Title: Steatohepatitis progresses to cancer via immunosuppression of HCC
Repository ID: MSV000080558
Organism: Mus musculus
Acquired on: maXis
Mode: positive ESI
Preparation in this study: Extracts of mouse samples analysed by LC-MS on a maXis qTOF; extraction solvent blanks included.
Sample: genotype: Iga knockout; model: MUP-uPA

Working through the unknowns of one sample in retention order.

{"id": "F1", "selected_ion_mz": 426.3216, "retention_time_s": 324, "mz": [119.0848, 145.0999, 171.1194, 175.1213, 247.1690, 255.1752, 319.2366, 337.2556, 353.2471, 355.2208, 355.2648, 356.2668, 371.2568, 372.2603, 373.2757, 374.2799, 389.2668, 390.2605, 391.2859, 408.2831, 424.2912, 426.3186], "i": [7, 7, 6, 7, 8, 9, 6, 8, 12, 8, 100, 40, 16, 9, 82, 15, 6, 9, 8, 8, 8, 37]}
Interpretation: Composition C24H44NO5+; not identified further. A better scan would help confirm this.

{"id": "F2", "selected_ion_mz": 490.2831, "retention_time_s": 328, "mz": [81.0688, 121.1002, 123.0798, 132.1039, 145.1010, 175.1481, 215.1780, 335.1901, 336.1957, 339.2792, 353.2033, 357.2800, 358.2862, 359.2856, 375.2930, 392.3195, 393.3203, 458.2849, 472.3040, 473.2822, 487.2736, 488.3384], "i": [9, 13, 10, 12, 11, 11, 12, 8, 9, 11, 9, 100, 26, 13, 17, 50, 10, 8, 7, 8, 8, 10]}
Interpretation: Likely formula C24H40O7S ([M+NH4]+, ion C24H44NO7S+).

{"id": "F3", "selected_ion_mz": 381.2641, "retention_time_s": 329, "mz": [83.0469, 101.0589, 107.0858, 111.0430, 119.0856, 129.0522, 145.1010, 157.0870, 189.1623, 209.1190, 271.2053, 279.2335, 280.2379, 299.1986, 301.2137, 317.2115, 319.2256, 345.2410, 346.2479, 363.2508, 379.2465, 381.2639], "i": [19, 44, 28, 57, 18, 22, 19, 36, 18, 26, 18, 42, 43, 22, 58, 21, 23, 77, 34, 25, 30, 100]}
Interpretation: Composition C22H37O5+; not identified further.

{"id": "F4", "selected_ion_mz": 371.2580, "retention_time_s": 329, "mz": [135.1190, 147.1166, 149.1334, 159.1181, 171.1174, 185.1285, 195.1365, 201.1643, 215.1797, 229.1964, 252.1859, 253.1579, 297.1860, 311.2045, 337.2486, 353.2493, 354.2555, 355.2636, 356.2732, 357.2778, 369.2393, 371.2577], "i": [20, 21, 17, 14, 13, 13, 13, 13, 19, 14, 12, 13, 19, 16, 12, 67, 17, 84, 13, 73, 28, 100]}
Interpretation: Composition C24H35O3+; not identified further.

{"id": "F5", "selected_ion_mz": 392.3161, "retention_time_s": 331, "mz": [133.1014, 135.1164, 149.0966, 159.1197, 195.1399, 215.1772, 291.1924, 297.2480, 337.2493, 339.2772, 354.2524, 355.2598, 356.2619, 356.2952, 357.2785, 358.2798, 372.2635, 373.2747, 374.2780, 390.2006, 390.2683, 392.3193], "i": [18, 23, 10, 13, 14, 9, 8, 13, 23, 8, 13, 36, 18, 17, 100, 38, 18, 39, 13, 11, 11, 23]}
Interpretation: Composition C24H42NO3+; not identified further.

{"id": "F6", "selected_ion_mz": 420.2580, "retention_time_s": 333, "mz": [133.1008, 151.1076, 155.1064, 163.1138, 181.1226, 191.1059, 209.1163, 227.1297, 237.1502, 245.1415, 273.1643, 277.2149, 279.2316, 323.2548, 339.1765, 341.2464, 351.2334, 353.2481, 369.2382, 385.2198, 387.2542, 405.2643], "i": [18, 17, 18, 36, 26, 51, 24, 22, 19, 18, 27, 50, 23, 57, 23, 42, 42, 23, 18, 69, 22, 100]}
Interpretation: Precursor loses H2O + NH3 to 385.2198. Fragments with one fitting formula: 155.1064 C9H15O2+, 151.1076 C5H15N2O3+, 133.1008 C10H13+.

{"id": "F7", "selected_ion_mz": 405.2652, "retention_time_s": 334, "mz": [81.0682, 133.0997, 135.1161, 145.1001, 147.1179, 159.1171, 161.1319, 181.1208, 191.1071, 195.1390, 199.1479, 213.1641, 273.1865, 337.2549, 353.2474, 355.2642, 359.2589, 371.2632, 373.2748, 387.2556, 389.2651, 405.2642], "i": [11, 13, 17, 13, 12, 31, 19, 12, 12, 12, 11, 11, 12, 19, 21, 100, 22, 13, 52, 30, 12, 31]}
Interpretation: Composition C24H37O5+; not identified further.

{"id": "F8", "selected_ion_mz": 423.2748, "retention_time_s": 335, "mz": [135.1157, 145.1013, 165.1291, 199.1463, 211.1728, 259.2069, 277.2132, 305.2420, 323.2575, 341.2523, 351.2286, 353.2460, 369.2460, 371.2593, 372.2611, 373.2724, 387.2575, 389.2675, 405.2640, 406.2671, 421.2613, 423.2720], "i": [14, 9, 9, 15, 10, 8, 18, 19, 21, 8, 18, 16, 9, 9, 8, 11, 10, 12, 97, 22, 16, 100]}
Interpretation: Composition C24H39O6+; not identified further.

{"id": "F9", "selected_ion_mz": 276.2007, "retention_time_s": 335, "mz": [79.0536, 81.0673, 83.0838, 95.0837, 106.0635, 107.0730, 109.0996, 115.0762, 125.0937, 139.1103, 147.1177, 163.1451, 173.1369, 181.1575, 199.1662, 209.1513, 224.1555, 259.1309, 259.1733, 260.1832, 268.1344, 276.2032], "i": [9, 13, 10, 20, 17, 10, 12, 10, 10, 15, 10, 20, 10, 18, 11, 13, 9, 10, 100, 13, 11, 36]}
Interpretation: Precursor loses NH3 to 259.1733.

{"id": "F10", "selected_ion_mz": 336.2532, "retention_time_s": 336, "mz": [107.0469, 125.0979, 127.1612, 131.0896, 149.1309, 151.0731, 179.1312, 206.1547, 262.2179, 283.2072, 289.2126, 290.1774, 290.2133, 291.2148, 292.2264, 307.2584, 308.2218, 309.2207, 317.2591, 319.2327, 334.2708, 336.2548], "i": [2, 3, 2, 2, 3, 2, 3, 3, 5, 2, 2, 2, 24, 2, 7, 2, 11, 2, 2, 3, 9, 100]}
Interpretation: Precursor loses C2H4 to 308.2218.

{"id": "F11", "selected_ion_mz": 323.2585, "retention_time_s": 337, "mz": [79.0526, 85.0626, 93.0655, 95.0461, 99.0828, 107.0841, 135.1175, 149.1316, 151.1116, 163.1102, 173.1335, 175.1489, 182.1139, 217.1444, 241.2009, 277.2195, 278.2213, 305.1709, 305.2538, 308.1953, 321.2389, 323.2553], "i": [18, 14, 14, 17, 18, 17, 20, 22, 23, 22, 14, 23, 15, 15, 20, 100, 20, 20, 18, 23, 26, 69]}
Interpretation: Fragments with one fitting formula: 151.1116 C10H15O+, 149.1316 C11H17+.

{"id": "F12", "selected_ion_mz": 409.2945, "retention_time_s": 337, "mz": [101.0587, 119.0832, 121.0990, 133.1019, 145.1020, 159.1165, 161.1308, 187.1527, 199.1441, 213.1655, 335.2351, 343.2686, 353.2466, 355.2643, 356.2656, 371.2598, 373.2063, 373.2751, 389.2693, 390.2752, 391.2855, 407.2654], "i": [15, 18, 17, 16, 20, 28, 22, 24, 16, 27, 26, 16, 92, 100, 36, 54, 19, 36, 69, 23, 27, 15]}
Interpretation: Composition C24H41O5+; not identified further.

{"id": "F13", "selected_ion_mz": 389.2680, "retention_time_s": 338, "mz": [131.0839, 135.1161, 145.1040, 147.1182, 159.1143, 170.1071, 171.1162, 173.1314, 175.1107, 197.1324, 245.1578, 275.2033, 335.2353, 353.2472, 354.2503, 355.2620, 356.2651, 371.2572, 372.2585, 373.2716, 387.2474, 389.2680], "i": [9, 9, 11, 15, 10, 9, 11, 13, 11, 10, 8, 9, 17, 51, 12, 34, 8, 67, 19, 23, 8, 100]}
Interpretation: Composition C24H37O4+; not identified further.

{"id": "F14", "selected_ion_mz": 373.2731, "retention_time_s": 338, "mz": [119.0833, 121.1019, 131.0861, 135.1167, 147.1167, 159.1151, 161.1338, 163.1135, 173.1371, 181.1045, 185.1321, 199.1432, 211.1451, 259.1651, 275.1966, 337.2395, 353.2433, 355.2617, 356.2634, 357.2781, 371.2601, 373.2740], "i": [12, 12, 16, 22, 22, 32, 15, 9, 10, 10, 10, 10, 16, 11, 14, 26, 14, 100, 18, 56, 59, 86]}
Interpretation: Composition C24H37O3+; not identified further.

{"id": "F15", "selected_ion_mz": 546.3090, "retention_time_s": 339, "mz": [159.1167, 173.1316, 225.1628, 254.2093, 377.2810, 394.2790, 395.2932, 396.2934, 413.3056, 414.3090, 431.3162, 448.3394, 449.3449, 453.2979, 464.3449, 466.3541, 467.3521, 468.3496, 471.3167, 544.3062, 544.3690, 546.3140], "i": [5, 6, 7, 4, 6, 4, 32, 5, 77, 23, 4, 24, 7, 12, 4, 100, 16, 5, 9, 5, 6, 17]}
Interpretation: Tentative composition C27H48NO8S+. This ion alone may not settle the call.
